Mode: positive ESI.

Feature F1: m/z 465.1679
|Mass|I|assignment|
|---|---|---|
|244.0794|100.0|C8H15NNaO6+|
|300.3503|5.9||
|465.1706|3.1|C16H30N2NaO12+ (precursor)|
What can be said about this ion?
Ion formula probably C16H30N2NaO12+. A better scan would help confirm this. Estimated probability 0.80. RT = 528 s

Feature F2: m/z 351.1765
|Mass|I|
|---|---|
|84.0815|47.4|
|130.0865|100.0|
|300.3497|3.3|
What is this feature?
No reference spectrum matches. Formula candidates: C14H27N2O8+, score 0.74. The first would be C14H26N2O8 as [M+H]+. Assuming C14H27N2O8+: main product ions: 130.0865 C6H12NO2+, 84.0815 C5H10N+. RT = 535 s

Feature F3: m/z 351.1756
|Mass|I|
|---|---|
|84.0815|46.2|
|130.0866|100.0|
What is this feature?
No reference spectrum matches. Formula candidates: C14H27N2O8+, score 0.39. Small ions: 84.0815 C5H10N+. RT = 539 s

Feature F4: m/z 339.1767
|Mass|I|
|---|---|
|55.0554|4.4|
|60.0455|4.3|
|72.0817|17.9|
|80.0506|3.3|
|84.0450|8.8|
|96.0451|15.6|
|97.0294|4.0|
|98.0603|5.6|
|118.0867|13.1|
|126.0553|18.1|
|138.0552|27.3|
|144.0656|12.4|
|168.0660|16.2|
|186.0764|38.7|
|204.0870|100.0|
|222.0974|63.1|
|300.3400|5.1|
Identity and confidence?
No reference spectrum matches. Formula candidates: C13H27N2O8+, score 0.68. Assuming C13H27N2O8+: peaks explained: 222.0974 C8H16NO6+, 204.0870 C8H14NO5+, 186.0764 C8H12NO4+, 168.0660 C8H10NO3+, 144.0656 C6H10NO3+, 138.0552 C7H8NO2+, 126.0553 C6H8NO2+, 118.0867 C5H12NO2+, 98.0603 C5H8NO+, 96.0451 C5H6NO+, 84.0450 C4H6NO+, 72.0817 C4H10N+. RT = 539 s

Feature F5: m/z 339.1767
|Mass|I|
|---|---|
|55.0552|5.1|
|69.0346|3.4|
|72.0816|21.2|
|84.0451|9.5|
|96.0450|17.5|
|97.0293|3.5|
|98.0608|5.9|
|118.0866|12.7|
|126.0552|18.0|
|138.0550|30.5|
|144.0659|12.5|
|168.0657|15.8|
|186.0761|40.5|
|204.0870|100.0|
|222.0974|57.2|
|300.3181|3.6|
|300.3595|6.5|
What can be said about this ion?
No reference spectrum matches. Formula candidates: C13H27N2O8+, score 0.65. Assuming C13H27N2O8+: fragments: 222.0974 C8H16NO6+, 204.0870 C8H14NO5+, 186.0761 C8H12NO4+, 168.0657 C8H10NO3+, 144.0659 C6H10NO3+, 138.0550 C7H8NO2+, 126.0552 C6H8NO2+, 118.0866 C5H12NO2+, 98.0608 C5H8NO+, 96.0450 C5H6NO+, 84.0451 C4H6NO+, 72.0816 C4H10N+, 55.0552 C4H7+. RT = 539 s

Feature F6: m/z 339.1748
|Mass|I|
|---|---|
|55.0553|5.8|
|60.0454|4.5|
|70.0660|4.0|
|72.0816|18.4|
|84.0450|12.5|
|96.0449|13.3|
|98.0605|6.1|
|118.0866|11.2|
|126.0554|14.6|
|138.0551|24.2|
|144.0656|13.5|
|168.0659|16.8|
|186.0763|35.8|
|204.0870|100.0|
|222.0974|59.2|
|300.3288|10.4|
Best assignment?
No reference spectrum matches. Formula candidates: C13H27N2O8+, score 0.13. Small ions: 144.0656 C6H10NO3+, 126.0554 C6H8NO2+, 118.0866 C5H12NO2+, 98.0605 C5H8NO+, 96.0449 C5H6NO+, 84.0450 C4H6NO+, 72.0816 C4H10N+, 55.0553 C4H7+. RT = 553 s

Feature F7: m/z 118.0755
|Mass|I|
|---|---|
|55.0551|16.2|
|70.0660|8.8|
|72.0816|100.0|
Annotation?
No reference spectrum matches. Formula: undetermined. Small ions: 72.0816 C4H10N+, 70.0660 C4H8N+, 55.0551 C4H7+. The spectrum may be mixed. RT = 559 s

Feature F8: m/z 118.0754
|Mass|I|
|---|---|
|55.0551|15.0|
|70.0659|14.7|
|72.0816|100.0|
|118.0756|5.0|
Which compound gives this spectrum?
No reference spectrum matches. Formula: undetermined. Small ions: 72.0816 C4H10N+, 70.0659 C4H8N+, 55.0551 C4H7+. The spectrum may be mixed. RT = 560 s

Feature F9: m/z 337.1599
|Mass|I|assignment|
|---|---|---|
|70.0659|48.6|C4H8N+|
|116.0710|100.0|C5H10NO2+|
|204.0869|6.8|C8H14NO5+|
|222.0963|3.4||
What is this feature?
Ion formula probably C13H25N2O8+. Estimated probability 0.60. RT = 562 s.
Ranked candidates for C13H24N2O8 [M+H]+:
CC(=O)NC1C(O)OC(CO)C(O)C1OC(C)CNCC(=O)O (43%)
not listed (57%)

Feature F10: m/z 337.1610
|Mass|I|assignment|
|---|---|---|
|70.0660|45.9|C4H8N+|
|116.0710|100.0|C5H10NO2+|
|204.0865|6.5|C8H14NO5+|
|222.0967|4.7|C8H16NO6+|
|300.3586|3.3||
Which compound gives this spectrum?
Ion formula probably C13H25N2O8+. Estimated probability 0.60. RT = 563 s.
Ranked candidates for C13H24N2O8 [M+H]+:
CC(=O)NC1C(O)OC(CO)C(O)C1OC(C)CNCC(=O)O (43%)
not listed (57%)

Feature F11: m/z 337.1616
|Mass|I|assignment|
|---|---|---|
|70.0660|42.9|C4H8N+|
|116.0710|100.0|C5H10NO2+|
|204.0866|7.0|C8H14NO5+|
|222.0971|5.5|C8H16NO6+|
|300.3333|4.5||
Identity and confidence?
Ion formula probably C13H25N2O8+. Estimated probability 0.60. RT = 571 s.
Ranked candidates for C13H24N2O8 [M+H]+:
CC(=O)NC1C(O)OC(CO)C(O)C1OC(C)CNCC(=O)O (43%)
not listed (57%)

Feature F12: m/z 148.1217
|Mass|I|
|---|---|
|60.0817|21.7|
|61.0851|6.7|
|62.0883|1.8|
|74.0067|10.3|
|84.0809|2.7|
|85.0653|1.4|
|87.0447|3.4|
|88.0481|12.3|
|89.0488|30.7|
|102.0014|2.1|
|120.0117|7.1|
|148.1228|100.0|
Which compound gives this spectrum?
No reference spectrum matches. Formula: undetermined. Neutral losses: C3H9N to 89.0488. RT = 593 s

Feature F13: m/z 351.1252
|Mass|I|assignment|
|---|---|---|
|85.0289|2.8|C4H5O2+|
|171.0652|1.4|C8H11O4+|
|205.0479|0.5||
|205.0684|12.0|C6H14NaO6+|
|300.3408|3.8||
|351.1255|100.0|C12H24NaO10+ (precursor)|
Annotation?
Ion formula probably C12H24NaO10+. Estimated probability 0.64. The spectrum may be mixed. RT = 618 s.
Ranked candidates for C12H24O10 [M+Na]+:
CC1OC(OCC(O)C(O)C(O)C(O)CO)C(O)C(O)C1O (11%)
alpha-Fucp-(1->3)-mannitol, CC1OC(OC(C(O)CO)C(O)C(O)CO)C(O)C(O)C1O (4%)
not listed (85%)

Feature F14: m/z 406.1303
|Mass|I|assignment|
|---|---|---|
|203.0529|1.9|C6H12NaO6+|
|226.0692|2.6|C8H13NNaO5+|
|244.0797|1.7|C8H15NNaO6+|
|300.3555|2.8||
|388.1255|0.5||
|406.1322|100.0|C14H25NNaO11+ (precursor)|
Best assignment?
Ion formula C14H25NNaO11+; adduct and structure open. Class: Organooxygen compounds. Estimated probability 0.97. RT = 651 s

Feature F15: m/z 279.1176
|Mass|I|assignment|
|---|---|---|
|55.0187|4.5|C3H3O+|
|73.0291|4.2|C3H5O2+|
|80.8778|3.3||
|84.0451|9.1|C4H6NO+|
|90.0556|51.1|C3H8NO2+|
|98.0605|3.5||
|101.0241|12.9|C4H5O3+|
|126.0551|20.5|C6H8NO2+|
|130.0503|15.9|C5H8NO3+|
|144.0659|11.8|C6H10NO3+|
|149.0233|14.8|C8H5O3+|
|172.0605|68.1|C7H10NO4+|
|190.0712|100.0|C7H12NO5+ loss of C3H7NO2|
Identity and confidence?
Ion formula probably C10H19N2O7+. Class: Carboxylic acids and derivatives. Estimated probability 0.66. The spectrum may be mixed. RT = 671 s

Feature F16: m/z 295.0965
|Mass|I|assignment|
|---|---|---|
|56.0504|17.5|C3H6N+|
|74.0245|23.7|C2H4NO2+|
|75.0271|13.4|C3H7S+|
|84.0451|13.4|C4H6NO+|
|102.0556|6.2|C4H8NO2+|
|149.0269|8.5|C5H9O3S+|
|166.0534|100.0|C5H12NO3S+|
|168.0661|5.7|C8H10NO3+|
|231.0978|8.2|C9H15N2O5+ loss of CH4OS|
|232.0642|5.3|C9H14NO4S+ loss of CH5NO2|
|295.0960|42.8|C10H19N2O6S+ (precursor)|
Best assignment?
[M+H]+ of C10H18N2O6S; best candidate, uncertain: gamma-Glutamyl-methionine sulfoxide, C[S+]([O-])CCC(NC(=O)CCC(N)C(=O)O)C(=O)O. Class: Carboxylic acids and derivatives. Estimated probability 0.55. RT = 682 s.
Ranked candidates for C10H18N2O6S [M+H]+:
gamma-Glutamyl-methionine sulfoxide, C[S+]([O-])CCC(NC(=O)CCC(N)C(=O)O)C(=O)O (55%)
C[S+]([O-])CCC(NC(=O)C(N)CCC(=O)O)C(=O)O (4%)
not listed (41%)

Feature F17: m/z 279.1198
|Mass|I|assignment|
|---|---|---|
|58.9385|3.6||
|77.9457|3.8||
|84.0451|49.5|C4H6NO+|
|84.8896|3.8||
|84.9548|4.7||
|85.0210|3.9||
|89.0209|4.4||
|90.0556|32.7|C3H8NO2+|
|102.0555|4.1|C4H8NO2+|
|130.0500|100.0|C5H8NO3+|
|144.0651|5.4|C6H10NO3+|
|148.0605|16.6|C5H10NO4+|
|149.0235|31.4|C8H5O3+|
|153.0385|4.4||
|153.0522|4.2||
|172.0603|47.0|C7H10NO4+|
|180.8385|3.5||
|190.0711|87.6|C7H12NO5+ loss of C3H7NO2|
|263.1790|3.6||
What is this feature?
Ion formula probably C10H19N2O7+. Class: Carboxylic acids and derivatives. Estimated probability 0.66. RT = 689 s

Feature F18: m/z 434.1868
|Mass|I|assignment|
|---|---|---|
|58.0661|1.5|C3H8N+|
|70.0659|4.0|C4H8N+|
|72.0816|7.0|C4H10N+|
|74.0070|2.6|C2H4NS+|
|76.0223|1.6|C2H6NS+|
|84.0814|4.2|C5H10N+|
|99.0560|2.2|C4H7N2O+|
|107.9941|2.1|C2H6NS2+|
|112.0398|2.1|C5H6NO2+|
|112.1126|1.7|C7H14N+|
|127.0869|5.2|C6H11N2O+|
|169.0973|5.7|C8H13N2O2+|
|201.0693|3.5||
|257.1969|1.4|C12H25N4O2+|
|300.3586|3.7||
|306.1301|1.6|C12H24N3O2S2+|
|323.1570|5.2|C12H27N4O2S2+|
|374.1667|1.7|C15H28N5O2S2+ loss of C2H4O2|
|392.1776|2.2|C15H30N5O3S2+ loss of C2H2O|
|416.1795|3.3|C17H30N5O3S2+ loss of H2O|
|417.1625|1.5|C17H29N4O4S2+ loss of NH3|
|434.1885|100.0|C17H32N5O4S2+ (precursor)|
Identity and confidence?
C17H32N5O4S2+; most likely C17H31N5O4S2 as [M+H]+. No structure assigned. Estimated probability 0.82. RT = 705 s

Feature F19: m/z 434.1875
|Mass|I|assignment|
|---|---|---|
|58.0659|1.5|C3H8N+|
|70.0660|4.2|C4H8N+|
|72.0817|8.6|C4H10N+|
|74.0067|3.3|C2H4NS+|
|84.0817|4.4|C5H10N+|
|99.0559|2.7|C4H7N2O+|
|107.9942|1.5|C2H6NS2+|
|112.0397|2.3|C5H6NO2+|
|112.1122|1.7|C7H14N+|
|127.0869|6.2|C6H11N2O+|
|169.0972|6.9|C8H13N2O2+|
|201.0699|3.8||
|257.1975|1.4|C12H25N4O2+|
|300.3405|4.6||
|306.1301|1.6|C12H24N3O2S2+|
|323.1578|5.9|C12H27N4O2S2+|
|374.1676|1.9|C15H28N5O2S2+ loss of C2H4O2|
|375.1529|1.4|C15H27N4O3S2+ loss of C2H5NO|
|392.1773|2.3|C15H30N5O3S2+ loss of C2H2O|
|416.1791|3.8|C17H30N5O3S2+ loss of H2O|
|417.1613|1.8|C17H29N4O4S2+ loss of NH3|
|434.1889|100.0|C17H32N5O4S2+ (precursor)|
Which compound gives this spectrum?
C17H32N5O4S2+; most likely C17H31N5O4S2 as [M+H]+. No structure assigned. Estimated probability 0.83. RT = 706 s

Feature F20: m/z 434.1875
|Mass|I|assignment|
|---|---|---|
|58.0659|1.2|C3H8N+|
|70.0658|3.8|C4H8N+|
|72.0816|7.1|C4H10N+|
|74.0067|2.8|C2H4NS+|
|76.0222|1.4|C2H6NS+|
|84.0814|3.6|C5H10N+|
|99.0560|2.8|C4H7N2O+|
|107.9942|1.7|C2H6NS2+|
|112.0395|1.7|C5H6NO2+|
|112.1125|1.4|C7H14N+|
|127.0869|5.2|C6H11N2O+|
|169.0974|6.0|C8H13N2O2+|
|201.0691|3.9||
|257.1973|1.2|C12H25N4O2+|
|266.0991|1.3|C9H20N3O2S2+|
|300.3414|4.7||
|323.1574|5.1|C12H27N4O2S2+|
|374.1685|1.9|C15H28N5O2S2+ loss of C2H4O2|
|375.1509|1.2|C15H27N4O3S2+ loss of C2H5NO|
|392.1783|2.8|C15H30N5O3S2+ loss of C2H2O|
|416.1791|3.7|C17H30N5O3S2+ loss of H2O|
|434.1890|100.0|C17H32N5O4S2+ (precursor)|
Annotation?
C17H32N5O4S2+; most likely C17H31N5O4S2 as [M+H]+. No structure assigned. Class: Carboxylic acids and derivatives. Estimated probability 0.83. RT = 710 s

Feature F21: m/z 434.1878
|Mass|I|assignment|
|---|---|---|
|58.0660|1.6|C3H8N+|
|70.0659|3.9|C4H8N+|
|72.0816|7.0|C4H10N+|
|74.0067|2.7|C2H4NS+|
|84.0816|3.7|C5H10N+|
|99.0558|1.9|C4H7N2O+|
|107.9940|1.7|C2H6NS2+|
|112.0394|1.8|C5H6NO2+|
|112.1124|1.3|C7H14N+|
|127.0868|5.7|C6H11N2O+|
|159.0595|1.4|C6H11N2OS+|
|169.0973|7.1|C8H13N2O2+|
|201.0694|4.7||
|257.1969|1.3|C12H25N4O2+|
|272.1423|1.1|C12H22N3O2S+|
|306.1292|1.7||
|323.1573|5.5|C12H27N4O2S2+|
|374.1687|1.9|C15H28N5O2S2+ loss of C2H4O2|
|392.1790|2.7|C15H30N5O3S2+ loss of C2H2O|
|416.1791|3.9|C17H30N5O3S2+ loss of H2O|
|417.1630|1.6|C17H29N4O4S2+ loss of NH3|
|434.1891|100.0|C17H32N5O4S2+ (precursor)|
Identity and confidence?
C17H32N5O4S2+; most likely C17H31N5O4S2 as [M+H]+. No structure assigned. Estimated probability 0.85. RT = 720 s

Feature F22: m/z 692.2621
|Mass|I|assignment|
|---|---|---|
|60.0453|6.7|C2H6NO+|
|70.0660|3.1||
|80.0502|3.3||
|81.0341|4.3|C5H5O+|
|84.0451|37.8|C4H6NO+|
|96.0450|16.5|C5H6NO+|
|97.0288|5.0|C5H5O2+|
|98.0607|8.9|C5H8NO+|
|126.0553|42.9|C6H8NO2+|
|138.0551|18.4|C7H8NO2+|
|144.0656|16.8|C6H10NO3+|
|168.0658|7.3|C8H10NO3+|
|186.0763|37.1|C8H12NO4+|
|204.0869|100.0|C8H14NO5+|
|300.3519|8.9||
|350.1451|16.0|C14H24NO9+|
|366.1396|20.9|C14H24NO10+|
|512.1985|20.7|C20H34NO14+|
|546.2028|13.1|C20H36NO16+|
|692.2590|11.5|C26H46NO20+ (precursor)|
What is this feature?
Tentatively alpha-Galp-(1->4)-[alpha-Fucp-(1->2)]-Galp-(1->4)-GlcpNAc, CC(=O)NC1C(O)OC(CO)C(OC2OC(CO)C(OC3OC(CO)C(O)C(O)C3O)C(O)C2OC2OC(C)C(O)C(O)C2O)C1O or a related isomer (C26H45NO20, [M+H]+). Class: Organooxygen compounds. Estimated probability 0.52. RT = 775 s

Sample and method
Organism: Homo sapiens
Acquired on: Thermo Q Exactive HF hybrid Orbitrap
Preparation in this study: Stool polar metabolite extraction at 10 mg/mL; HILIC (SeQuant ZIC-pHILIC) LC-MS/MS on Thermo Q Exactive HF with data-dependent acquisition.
Time: infancy
Clinical group: peanut allergic
Material: feces
Sample metadata: chromatography: HILIC; SeQuant ZIC-pHILIC (150 x 2.1 mm,5um); allergic infant: Allergic infant
Title: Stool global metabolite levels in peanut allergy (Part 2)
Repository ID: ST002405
